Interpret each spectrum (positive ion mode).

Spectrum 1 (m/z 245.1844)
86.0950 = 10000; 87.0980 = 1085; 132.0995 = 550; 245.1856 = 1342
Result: C12H25N2O3+; most likely C12H24N2O3 as [M+H]+. No structure assigned. Class: Carboxylic acids and derivatives. This scan alone may not settle the call. (p = 0.84). RT = 86 s.
Peak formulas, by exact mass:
  86.0950 C5H12N+ (C7H13NO3 lost)
  245.1856 C12H25N2O3+ (precursor)
Chance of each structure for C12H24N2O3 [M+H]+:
  Leucylleucine, CC(C)CC(N)C(=O)NC(CC(C)C)C(=O)O (12%)
  H-Leu-Ile-OH, CCC(C)C(NC(=O)C(N)CC(C)C)C(=O)O (8%)
  H-Ile-Leu-OH, CCC(C)C(N)C(=O)NC(CC(C)C)C(=O)O (3%)
  other (77%)

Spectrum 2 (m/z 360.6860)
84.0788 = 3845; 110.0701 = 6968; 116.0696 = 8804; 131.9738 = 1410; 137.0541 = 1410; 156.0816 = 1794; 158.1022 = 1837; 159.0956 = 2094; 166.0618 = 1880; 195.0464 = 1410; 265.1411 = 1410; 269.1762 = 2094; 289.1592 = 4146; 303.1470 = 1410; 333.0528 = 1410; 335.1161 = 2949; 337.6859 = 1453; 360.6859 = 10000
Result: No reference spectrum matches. No confident formula. Fragments with one fitting formula: 116.0696 C5H10NO2+. RT = 88 s

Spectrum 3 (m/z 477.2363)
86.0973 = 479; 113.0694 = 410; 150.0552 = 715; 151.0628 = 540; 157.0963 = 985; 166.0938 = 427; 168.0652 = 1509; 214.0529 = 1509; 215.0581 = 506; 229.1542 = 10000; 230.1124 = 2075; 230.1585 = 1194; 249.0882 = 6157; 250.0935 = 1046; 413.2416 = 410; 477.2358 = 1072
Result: C20H37N4O7S+; most likely C20H36N4O7S as [M+H]+. No structure assigned. (p = 0.71). RT = 100 s.
Peak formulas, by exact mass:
  86.0973 C5H12N+
  113.0694 C5H9N2O+
  150.0552 C8H8NO2+
  157.0963 C7H13N2O2+
  168.0652 C8H10NO3+
  214.0529 C9H12NO3S+
  229.1542 C11H21N2O3+
  230.1124 C9H16N3O4+
  477.2358 C20H37N4O7S+ (precursor)

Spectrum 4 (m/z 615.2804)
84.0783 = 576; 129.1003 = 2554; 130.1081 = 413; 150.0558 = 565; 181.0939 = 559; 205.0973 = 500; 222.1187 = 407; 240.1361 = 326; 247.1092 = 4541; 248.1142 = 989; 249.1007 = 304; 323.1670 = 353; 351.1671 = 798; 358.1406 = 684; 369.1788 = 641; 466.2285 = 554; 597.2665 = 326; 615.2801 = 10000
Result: C26H43N6O9S+; most likely C26H42N6O9S as [M+H]+. No structure assigned. Class: Polypeptides. (p = 0.90). RT = 88 s.
Peak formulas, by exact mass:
  205.0973 C11H13N2O2+
  222.1187 C6H16N5O4+
  597.2665 C26H41N6O8S+ (H2O lost)
  615.2801 C26H43N6O9S+ (precursor)
Chance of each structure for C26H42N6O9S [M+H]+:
  CSCCC(NC(=O)C1CCCN1C(=O)C(CCC(=O)O)NC(=O)C(CCCCN)NC(=O)C1CCC(=O)N1)C(=O)O (in silico) (23%)
  other (77%)

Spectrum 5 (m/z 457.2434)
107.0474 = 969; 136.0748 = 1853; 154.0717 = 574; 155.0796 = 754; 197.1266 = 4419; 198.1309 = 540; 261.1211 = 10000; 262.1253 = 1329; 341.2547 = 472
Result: [M+H]+ of C24H32N4O5; a weak lead is Mabetailiamide, CC(C)C1NC(=O)C2CCCN2C(=O)C(Cc2ccc(O)cc2)NC(=O)C2CCCN2C1=O or something close to it. Class: Carboxylic acids and derivatives. (p = 0.59). RT = 93 s.
Peak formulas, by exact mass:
  136.0748 C8H10NO+
  154.0717 C4H12NO5+
  197.1266 C10H17N2O2+
  261.1211 C14H17N2O3+ (C10H16N2O2 lost)
Chance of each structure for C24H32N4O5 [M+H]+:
  Mabetailiamide, CC(C)C1NC(=O)C2CCCN2C(=O)C(Cc2ccc(O)cc2)NC(=O)C2CCCN2C1=O (59%)
  other (41%)

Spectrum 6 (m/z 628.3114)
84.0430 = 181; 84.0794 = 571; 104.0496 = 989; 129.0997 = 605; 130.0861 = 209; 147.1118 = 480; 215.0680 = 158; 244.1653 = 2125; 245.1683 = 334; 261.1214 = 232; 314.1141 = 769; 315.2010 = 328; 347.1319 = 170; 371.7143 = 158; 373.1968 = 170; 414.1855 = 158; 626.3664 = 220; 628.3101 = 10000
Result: C27H46N7O8S+; most likely C27H45N7O8S as [M+H]+. No structure assigned. Class: Polypeptides. (p = 0.89). RT = 90 s.
Peak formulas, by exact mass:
  84.0794 C5H10N+
  104.0496 C7H6N+
  130.0861 C6H12NO2+
  147.1118 C6H15N2O2+
  244.1653 C11H22N3O3+
  315.2010 C14H27N4O4+
  414.1855 C18H28N3O8+
  628.3101 C27H46N7O8S+ (precursor)
Chance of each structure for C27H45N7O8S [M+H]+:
  CSCCC(NC(=O)C(C)NC(=O)C1CCC(=O)N1)C(=O)NC(C)C(=O)N1CCCC1C(=O)NC(CCCCN)C(=O)O (in silico) (20%)
  other (80%)

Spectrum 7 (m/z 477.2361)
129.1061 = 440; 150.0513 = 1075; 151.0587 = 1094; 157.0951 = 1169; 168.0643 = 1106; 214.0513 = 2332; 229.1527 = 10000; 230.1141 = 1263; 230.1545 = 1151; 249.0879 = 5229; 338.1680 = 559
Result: C20H37N4O7S+; most likely C20H36N4O7S as [M+H]+. No structure assigned. Class: Polypeptides. (p = 0.89). RT = 97 s.
Peak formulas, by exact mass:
  150.0513 C3H8N3O4+
  151.0587 C5H11O5+
  168.0643 C8H10NO3+
  229.1527 C11H21N2O3+
  338.1680 C16H24N3O5+ (C4H13NO2S lost)
Chance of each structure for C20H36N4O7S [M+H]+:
  CCC(C)C(NC(=O)C1CCCN1C(=O)C(CCS(C)=O)NC(=O)C(N)C(C)O)C(=O)O (in silico) (8%)
  CC(C)CC(NC(=O)C1CCCN1C(=O)C(CCS(C)=O)NC(=O)C(N)C(C)O)C(=O)O (in silico) (3%)
  other (89%)

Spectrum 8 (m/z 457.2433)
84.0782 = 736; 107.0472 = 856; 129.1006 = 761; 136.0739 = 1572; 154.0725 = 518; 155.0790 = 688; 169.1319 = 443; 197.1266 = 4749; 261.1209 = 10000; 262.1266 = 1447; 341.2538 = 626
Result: [M+H]+ of C24H32N4O5; a weak lead is Mabetailiamide, CC(C)C1NC(=O)C2CCCN2C(=O)C(Cc2ccc(O)cc2)NC(=O)C2CCCN2C1=O or something close to it. Class: Carboxylic acids and derivatives. (p = 0.58). RT = 92 s.
Peak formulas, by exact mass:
  129.1006 C6H13N2O+
  136.0739 C6H8N4+•
  169.1319 C9H17N2O+
  197.1266 C10H17N2O2+
  261.1209 C14H17N2O3+ (C10H16N2O2 lost)
Chance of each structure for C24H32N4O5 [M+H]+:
  Mabetailiamide, CC(C)C1NC(=O)C2CCCN2C(=O)C(Cc2ccc(O)cc2)NC(=O)C2CCCN2C1=O (58%)
  other (42%)

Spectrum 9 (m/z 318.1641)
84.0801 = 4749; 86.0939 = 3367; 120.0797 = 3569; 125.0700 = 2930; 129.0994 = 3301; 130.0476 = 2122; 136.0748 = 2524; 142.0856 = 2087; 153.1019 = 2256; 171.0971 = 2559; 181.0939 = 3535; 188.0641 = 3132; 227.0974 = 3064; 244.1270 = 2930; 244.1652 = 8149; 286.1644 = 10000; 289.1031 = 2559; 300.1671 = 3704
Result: Best ion formula, uncertain: C13H24N3O6+. This scan alone may not settle the call. RT = 98 s

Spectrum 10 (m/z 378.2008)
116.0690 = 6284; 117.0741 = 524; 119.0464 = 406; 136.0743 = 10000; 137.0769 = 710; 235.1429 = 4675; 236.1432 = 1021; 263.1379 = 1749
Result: Likely Tyr-Val-Pro, CC(C)C(NC(=O)C(N)Cc1ccc(O)cc1)C(=O)N1CCCC1C(=O)O or a close isomer (C19H27N3O5, [M+H]+). Class: Carboxylic acids and derivatives. (p = 0.77). RT = 89 s.
Peak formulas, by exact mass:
  116.0690 C5H10NO2+
  136.0743 C8H10NO+
  235.1429 C13H19N2O2+ (C6H9NO3 lost)
  236.1432 C17H18N+ (C2H10N2O5 lost)
  263.1379 C14H19N2O3+ (C5H9NO2 lost)
Chance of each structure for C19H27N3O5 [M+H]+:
  Tyr-Val-Pro, CC(C)C(NC(=O)C(N)Cc1ccc(O)cc1)C(=O)N1CCCC1C(=O)O (77%)
  other (23%)

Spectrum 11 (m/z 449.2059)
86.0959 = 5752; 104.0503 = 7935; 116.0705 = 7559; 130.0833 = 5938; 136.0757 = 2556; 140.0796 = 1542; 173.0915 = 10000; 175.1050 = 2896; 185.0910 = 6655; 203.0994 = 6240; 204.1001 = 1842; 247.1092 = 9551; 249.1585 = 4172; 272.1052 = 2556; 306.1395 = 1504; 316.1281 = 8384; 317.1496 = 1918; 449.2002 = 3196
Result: C18H33N4O7S+; most likely C18H32N4O7S as [M+H]+. No structure assigned. (p = 0.78). RT = 97 s.
Peak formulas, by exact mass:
  86.0959 C5H12N+
  104.0503 C7H6N+
  116.0705 C5H10NO2+
  136.0757 C8H10NO+
  173.0915 C7H13N2O3+
  185.0910 C8H13N2O3+
  247.1092 C10H19N2O3S+
  249.1585 C14H21N2O2+
  272.1052 C11H18N3O3S+ (C7H15NO4 lost)
  316.1281 C16H18N3O4+ (C2H15NO3S lost)
  449.2002 C18H33N4O7S+ (precursor)
Chance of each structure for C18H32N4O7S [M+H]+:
  CSCCC(NC(=O)C(NC(=O)C(N)C(C)O)C(C)O)C(=O)N1CCCC1C(=O)O (37%)
  other (63%)

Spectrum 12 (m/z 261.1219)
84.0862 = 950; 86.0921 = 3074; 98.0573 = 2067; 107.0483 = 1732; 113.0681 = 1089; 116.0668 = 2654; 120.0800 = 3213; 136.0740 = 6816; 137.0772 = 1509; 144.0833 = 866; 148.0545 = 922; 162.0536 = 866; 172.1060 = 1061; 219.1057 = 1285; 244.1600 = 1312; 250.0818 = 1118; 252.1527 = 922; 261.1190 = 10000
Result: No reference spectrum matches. No confident formula. RT = 99 s

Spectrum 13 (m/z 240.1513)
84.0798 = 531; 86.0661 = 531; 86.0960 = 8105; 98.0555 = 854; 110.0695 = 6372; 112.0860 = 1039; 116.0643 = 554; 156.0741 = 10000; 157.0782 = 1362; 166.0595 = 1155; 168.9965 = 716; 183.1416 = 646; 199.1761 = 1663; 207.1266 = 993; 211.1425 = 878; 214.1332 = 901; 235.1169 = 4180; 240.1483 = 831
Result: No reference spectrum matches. No confident formula. Fragments with one fitting formula: 86.0960 C5H12N+, 84.0798 C5H10N+. Often a marker: 86.0960 (leucine or isoleucine immonium); isomers are possible. RT = 95 s

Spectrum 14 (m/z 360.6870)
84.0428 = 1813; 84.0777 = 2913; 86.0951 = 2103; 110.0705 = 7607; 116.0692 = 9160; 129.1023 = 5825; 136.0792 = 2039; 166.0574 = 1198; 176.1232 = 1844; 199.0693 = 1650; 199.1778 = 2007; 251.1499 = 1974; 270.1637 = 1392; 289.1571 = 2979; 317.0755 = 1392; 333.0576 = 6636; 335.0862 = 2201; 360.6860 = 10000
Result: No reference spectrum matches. No confident formula. Fragments with one fitting formula: 116.0692 C5H10NO2+, 86.0951 C5H12N+. Often a marker: 86.0951 (leucine or isoleucine immonium); isomers are possible. RT = 94 s

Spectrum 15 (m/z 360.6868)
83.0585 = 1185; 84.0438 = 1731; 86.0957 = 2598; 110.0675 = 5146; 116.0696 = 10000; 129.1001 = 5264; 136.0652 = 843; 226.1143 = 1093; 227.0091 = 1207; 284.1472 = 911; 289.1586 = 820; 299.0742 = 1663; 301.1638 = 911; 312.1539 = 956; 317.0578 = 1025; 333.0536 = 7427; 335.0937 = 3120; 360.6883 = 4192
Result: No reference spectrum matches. No confident formula. Fragments with one fitting formula: 116.0696 C5H10NO2+, 86.0957 C5H12N+, 84.0438 C4H6NO+. Often a marker: 86.0957 (leucine or isoleucine immonium), 84.0438 (glutamate or glutamine fragment); isomers are possible. RT = 90 s

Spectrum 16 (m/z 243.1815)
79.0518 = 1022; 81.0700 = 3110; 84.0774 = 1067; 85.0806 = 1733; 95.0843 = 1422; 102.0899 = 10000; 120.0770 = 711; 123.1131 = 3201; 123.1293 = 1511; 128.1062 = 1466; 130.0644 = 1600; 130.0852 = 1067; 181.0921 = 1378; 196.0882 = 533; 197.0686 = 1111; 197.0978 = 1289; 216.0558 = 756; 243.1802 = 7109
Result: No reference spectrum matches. No confident formula. Fragments with one fitting formula: 81.0700 C6H9+. RT = 92 s

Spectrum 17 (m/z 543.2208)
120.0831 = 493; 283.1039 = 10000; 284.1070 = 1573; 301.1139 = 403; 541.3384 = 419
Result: The ion is C28H32N4NaO6+. This scan alone may not settle the call. (p = 0.96). RT = 85 s

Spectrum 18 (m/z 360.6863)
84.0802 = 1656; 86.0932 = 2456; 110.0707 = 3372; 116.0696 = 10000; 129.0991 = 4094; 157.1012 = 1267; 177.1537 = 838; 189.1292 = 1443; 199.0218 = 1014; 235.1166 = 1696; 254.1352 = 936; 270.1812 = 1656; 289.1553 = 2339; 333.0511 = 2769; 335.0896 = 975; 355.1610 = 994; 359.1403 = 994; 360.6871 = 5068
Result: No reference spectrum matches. No confident formula. Fragments with one fitting formula: 157.1012 C12H13+, 116.0696 C5H10NO2+, 84.0802 C5H10N+. Often a marker: 84.0802 (lysine or pipecolate immonium); isomers are possible. RT = 95 s

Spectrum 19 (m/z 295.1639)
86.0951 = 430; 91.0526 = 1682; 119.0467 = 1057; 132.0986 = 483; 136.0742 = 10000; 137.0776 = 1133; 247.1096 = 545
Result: C15H23N2O4+; most likely C15H22N2O4 as [M+H]+. No structure assigned. Class: Carboxylic acids and derivatives. This scan alone may not settle the call. (p = 0.91). RT = 102 s.
Peak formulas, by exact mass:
  86.0951 C5H12N+
  136.0742 C8H10NO+ (C7H13NO3 lost)
Chance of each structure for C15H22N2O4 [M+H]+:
  H-Tyr-Leu-OH, CC(C)CC(NC(=O)C(N)Cc1ccc(O)cc1)C(=O)O (8%)
  H-Tyr-Ile-OH, CCC(C)C(NC(=O)C(N)Cc1ccc(O)cc1)C(=O)O (6%)
  other (86%)

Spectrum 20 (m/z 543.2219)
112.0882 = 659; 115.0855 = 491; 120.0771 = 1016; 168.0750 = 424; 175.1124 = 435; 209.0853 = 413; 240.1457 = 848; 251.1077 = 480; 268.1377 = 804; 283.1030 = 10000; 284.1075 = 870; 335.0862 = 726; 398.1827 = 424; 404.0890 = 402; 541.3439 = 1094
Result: The ion is C28H32N4NaO6+. This scan alone may not settle the call. (p = 0.96). RT = 87 s.
Peak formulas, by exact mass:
  115.0855 C5H11N2O+
  175.1124 C12H15O+
  240.1457 C13H19N3Na+
  251.1077 C17H15O2+
  404.0890 C21H14N3O6+ (C7H18NNa lost)

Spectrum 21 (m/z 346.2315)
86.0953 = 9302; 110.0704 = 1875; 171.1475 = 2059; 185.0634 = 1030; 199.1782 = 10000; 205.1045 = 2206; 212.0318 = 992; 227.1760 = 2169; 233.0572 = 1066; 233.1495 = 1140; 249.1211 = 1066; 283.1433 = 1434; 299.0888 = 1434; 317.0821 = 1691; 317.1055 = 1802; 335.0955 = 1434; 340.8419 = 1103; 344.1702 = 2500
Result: Best ion formula, uncertain: C16H32N3O5+. This scan alone may not settle the call. RT = 96 s

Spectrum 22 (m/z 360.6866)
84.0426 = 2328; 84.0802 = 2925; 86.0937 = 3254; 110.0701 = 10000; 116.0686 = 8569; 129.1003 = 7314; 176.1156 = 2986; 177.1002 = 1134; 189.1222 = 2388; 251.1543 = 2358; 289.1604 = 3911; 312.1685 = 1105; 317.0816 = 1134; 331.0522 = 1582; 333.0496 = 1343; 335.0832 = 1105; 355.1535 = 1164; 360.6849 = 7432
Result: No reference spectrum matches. No confident formula. Fragments with one fitting formula: 84.0802 C5H10N+. Often a marker: 84.0802 (lysine or pipecolate immonium); isomers are possible. RT = 95 s

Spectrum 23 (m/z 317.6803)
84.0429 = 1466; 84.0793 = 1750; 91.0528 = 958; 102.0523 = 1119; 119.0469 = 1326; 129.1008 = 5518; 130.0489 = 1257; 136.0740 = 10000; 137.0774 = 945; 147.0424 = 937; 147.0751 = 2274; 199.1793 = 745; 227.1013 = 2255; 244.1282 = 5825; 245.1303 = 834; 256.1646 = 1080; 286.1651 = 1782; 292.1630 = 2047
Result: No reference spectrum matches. No confident formula. Fragments with one fitting formula: 84.0793 C5H10N+. Often a marker: 84.0793 (lysine or pipecolate immonium); isomers are possible. RT = 102 s

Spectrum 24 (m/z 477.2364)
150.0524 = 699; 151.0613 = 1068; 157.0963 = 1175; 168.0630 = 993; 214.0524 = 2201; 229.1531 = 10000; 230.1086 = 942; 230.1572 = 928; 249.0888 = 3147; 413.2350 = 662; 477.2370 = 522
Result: C20H37N4O7S+; most likely C20H36N4O7S as [M+H]+. No structure assigned. Class: Polypeptides. (p = 0.89). RT = 98 s.
Peak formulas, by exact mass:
  151.0613 C6H7N4O+
  157.0963 C7H13N2O2+
  214.0524 C9H12NO3S+
  229.1531 C11H21N2O3+
  413.2350 C19H33N4O6+ (CH4OS lost)
  477.2370 C20H37N4O7S+ (precursor)
Chance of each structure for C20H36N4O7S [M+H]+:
  CCC(C)C(NC(=O)C1CCCN1C(=O)C(CCS(C)=O)NC(=O)C(N)C(C)O)C(=O)O (in silico) (8%)
  CC(C)CC(NC(=O)C1CCCN1C(=O)C(CCS(C)=O)NC(=O)C(N)C(C)O)C(=O)O (in silico) (3%)
  other (89%)

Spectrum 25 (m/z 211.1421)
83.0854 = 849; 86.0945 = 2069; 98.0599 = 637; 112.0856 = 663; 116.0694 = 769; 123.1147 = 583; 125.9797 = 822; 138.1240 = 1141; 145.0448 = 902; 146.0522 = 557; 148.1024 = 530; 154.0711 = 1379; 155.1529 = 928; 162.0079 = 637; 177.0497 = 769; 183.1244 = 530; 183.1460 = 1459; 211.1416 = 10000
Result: The ion is C11H19N2O2+. This scan alone may not settle the call. RT = 101 s

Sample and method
MS platform: maXis
Method: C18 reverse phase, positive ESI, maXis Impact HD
Run type: blank
Study: HMP cultures full set
Tags: bacteria, cultures, gut
